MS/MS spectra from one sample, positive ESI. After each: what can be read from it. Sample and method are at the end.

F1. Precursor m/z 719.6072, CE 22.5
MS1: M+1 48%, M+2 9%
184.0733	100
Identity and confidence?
Ion C40H84N2O6P+, likely [M+H]+ of C40H83N2O6P; structure open. Observed at 506 s.

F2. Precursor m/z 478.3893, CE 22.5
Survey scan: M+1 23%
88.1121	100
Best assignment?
Ion formula probably C29H52NO4+. Class: Steroids and steroid derivatives. Observed at 506 s.

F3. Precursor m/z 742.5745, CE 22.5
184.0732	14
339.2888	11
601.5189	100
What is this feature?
Ion C42H81NO7P+, likely [M+H]+ of C42H80NO7P; structure open. The spectrum may be mixed. Observed at 507 s.

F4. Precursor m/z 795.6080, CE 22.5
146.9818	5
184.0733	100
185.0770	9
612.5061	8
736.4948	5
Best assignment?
Likely the lipid PC O-38:5 (C46H84NO7P, [M+H]+). The selected precursor is its M+1 isotope peak. Observed at 508 s.

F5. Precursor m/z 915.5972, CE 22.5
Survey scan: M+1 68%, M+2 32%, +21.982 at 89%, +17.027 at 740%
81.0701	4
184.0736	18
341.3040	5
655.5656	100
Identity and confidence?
A weak lead: PI 40:4, C49H87O13P, [M+H]+. This ion alone may not settle the call. Observed at 510 s.

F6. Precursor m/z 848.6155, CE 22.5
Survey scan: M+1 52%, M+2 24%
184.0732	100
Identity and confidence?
Ion formula probably C49H87NO8P+. Observed at 510 s.

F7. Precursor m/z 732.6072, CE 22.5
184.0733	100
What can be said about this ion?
Composition C41H84N2O6P+; not identified further. The selected precursor is its M+1 isotope peak. The spectrum may be mixed. Observed at 511 s.

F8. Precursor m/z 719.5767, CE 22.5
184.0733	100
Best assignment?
Likely the lipid PC O-32:1 (C40H80NO7P, [M+H]+). The selected precursor is its M+1 isotope peak. The spectrum may be mixed. Observed at 512 s.

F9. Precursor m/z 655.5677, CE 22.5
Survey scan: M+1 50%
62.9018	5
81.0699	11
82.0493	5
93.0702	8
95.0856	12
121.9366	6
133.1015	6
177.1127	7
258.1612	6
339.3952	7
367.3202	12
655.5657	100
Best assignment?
Ion formula probably C43H75O4+. Observed at 513 s.

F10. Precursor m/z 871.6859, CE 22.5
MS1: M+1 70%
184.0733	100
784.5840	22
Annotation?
Ion formula probably C49H96N2O8P+. Observed at 513 s.

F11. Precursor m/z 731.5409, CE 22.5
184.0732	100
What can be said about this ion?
Ion formula probably C40H77NO8P+. The spectrum may be mixed. Observed at 513 s.

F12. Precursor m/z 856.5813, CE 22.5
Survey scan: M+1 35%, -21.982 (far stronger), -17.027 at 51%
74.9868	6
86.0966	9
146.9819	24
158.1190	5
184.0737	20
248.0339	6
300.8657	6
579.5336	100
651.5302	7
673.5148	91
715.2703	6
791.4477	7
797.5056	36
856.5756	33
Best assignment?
Likely the lipid PC 40:6 (C48H84NO8P, [M+Na]+). This ion alone may not settle the call. Observed at 513 s.

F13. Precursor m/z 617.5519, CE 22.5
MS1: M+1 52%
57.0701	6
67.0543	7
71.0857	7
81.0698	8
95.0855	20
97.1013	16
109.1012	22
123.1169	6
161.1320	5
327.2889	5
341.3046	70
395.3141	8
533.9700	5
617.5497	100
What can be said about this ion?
Candidate ion formulas, none certain: C40H73O4+, score 0.76. The first would be C40H72O4 as [M+H]+. Small ions: 109.1012 C8H13+, 97.1013 C7H13+, 95.0855 C7H11+, 81.0698 C6H9+, 67.0543 C5H7+. Observed at 514 s.

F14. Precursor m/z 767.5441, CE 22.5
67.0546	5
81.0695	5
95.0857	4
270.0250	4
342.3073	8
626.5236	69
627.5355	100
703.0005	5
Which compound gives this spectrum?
Likely the lipid PE 38:5 (C43H76NO8P, [M+H]+). The selected precursor is its M+1 isotope peak. Observed at 515 s.

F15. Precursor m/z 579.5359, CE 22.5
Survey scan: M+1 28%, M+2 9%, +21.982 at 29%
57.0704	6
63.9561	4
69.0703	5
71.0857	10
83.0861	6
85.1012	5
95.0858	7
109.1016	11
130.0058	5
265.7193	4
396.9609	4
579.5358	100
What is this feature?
Ion formula probably C37H71O4+. Observed at 516 s.

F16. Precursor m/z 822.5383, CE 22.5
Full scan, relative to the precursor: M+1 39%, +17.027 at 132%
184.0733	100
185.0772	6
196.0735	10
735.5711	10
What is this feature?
A weak lead: PC 36:3, C44H82NO8P, [M+K]+. This ion alone may not settle the call. Observed at 516 s.

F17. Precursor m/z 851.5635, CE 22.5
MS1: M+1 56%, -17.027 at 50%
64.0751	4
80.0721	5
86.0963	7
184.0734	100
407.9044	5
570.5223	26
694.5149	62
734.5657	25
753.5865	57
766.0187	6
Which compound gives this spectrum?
Mass differences fit H3PO4 to 753.5865. Small ions: 86.0963 C5H12N+. Observed at 516 s.

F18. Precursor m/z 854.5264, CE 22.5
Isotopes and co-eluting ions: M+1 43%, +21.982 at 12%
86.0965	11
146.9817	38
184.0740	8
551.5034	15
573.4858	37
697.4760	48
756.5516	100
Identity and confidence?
Mass differences fit H3PO4 to 756.5516. Small ions: 86.0965 C5H12N+. Observed at 517 s.

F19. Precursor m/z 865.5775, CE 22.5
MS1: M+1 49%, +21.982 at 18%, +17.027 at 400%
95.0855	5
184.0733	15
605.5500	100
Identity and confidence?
Ion C45H86O13P+, likely [M+H]+ of C45H85O13P; structure open. Observed at 518 s.

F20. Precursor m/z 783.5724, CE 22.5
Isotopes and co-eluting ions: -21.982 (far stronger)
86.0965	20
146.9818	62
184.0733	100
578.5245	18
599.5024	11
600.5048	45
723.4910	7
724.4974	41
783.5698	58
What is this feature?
Ion formula probably C42H82NNaO8P+. Class: Glycerophospholipids. The selected precursor is its M+1 isotope peak. Observed at 519 s.

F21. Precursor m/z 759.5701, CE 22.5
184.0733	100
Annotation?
Ion formula probably C41H80N2O8P+. This ion alone may not settle the call. The spectrum may be mixed. Observed at 520 s.

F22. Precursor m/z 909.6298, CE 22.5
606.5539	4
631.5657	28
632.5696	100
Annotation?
Composition C47H91NO13P+; not identified further. The selected precursor is its M+1 isotope peak. Observed at 520 s.

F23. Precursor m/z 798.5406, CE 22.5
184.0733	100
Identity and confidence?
Ion C42H82KNO8P+, likely [M+K]+ of C42H82NO8P; structure open. The spectrum may be mixed. Observed at 521 s.

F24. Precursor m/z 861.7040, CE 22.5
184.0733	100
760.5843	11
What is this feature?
Ion C48H98N2O8P+, likely [M+NH4]+ of C48H94NO8P; structure open. Observed at 521 s.

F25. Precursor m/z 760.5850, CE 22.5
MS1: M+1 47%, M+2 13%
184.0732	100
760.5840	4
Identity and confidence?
Ion C42H83NO8P+, likely [M+H]+ of C42H82NO8P; structure open. Class: Glycerophospholipids. Observed at 522 s.

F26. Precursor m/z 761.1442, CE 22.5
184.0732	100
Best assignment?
Likely multiply charged ion. This ion alone may not settle the call. The spectrum may be mixed. Observed at 522 s.

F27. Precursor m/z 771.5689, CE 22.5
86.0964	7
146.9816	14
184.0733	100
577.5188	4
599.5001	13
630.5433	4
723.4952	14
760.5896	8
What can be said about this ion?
Ion C42H80N2O8P+, likely [M+NH4]+ of C42H76NO8P; structure open. A better scan would help confirm this. The spectrum may be mixed. Observed at 522 s.

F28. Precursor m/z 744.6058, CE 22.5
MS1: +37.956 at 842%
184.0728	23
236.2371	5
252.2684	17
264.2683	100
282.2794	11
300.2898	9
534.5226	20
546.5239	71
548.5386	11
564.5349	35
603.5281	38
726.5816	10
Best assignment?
Candidate ion formulas, none certain: C46H83NO4P+, score 0.11. Observed at 523 s.

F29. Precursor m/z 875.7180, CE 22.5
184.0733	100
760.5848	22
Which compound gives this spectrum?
A weak lead: PC 41:1, C49H96NO8P, [M+NH4]+. Observed at 524 s.

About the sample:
Source: Homo sapiens
MS platform: Thermo Q Exactive Orbitrap
Study design: Monophasic lipid extraction was characterised in HepG2 cancer cells. Cells were treated with a desaturase inhibitor for 24 h and compared with untreated controls to see changes in lipid families.
Method: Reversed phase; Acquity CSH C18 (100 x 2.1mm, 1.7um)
Strain: HepG2
Material: HepG2 cells
Treatment: desaturase inhibitor
Time: 24 h
Title: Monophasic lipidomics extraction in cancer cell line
